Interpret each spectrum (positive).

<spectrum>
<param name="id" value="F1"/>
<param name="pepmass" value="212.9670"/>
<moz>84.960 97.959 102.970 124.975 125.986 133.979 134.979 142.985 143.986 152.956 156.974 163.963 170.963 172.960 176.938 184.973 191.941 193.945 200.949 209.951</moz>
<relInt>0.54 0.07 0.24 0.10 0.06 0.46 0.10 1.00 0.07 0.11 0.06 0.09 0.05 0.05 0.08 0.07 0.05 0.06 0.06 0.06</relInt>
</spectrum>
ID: Likely inorganic or metal-containing ion. (p = 0.80). RT = 2.0 min

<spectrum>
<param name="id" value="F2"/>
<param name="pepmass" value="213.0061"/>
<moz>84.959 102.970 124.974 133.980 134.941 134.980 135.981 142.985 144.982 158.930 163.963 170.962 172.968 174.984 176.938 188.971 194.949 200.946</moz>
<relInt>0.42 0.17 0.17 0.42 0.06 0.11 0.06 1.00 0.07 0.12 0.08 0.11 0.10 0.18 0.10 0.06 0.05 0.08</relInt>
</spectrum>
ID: Likely inorganic or metal-containing ion. (p = 0.80). RT = 2.6 min

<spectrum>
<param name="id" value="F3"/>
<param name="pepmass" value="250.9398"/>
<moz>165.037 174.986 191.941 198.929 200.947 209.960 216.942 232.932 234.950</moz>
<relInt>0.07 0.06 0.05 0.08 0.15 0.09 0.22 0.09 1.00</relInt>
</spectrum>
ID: Likely inorganic or metal-containing ion. (p = 0.80). RT = 3.3 min

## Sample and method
MS platform: impact
Study design: Untargeted LC-MS/MS metabolomics of human urine and stool samples from people with type 1 diabetes and non-diabetic controls, with normal or overweight status. The design supports comparing disease groups and body-weight groups.
Run details: method: C18 RP-UHPLC, positive mode, Bruker Maxis Impact; run type: blank
Dataset: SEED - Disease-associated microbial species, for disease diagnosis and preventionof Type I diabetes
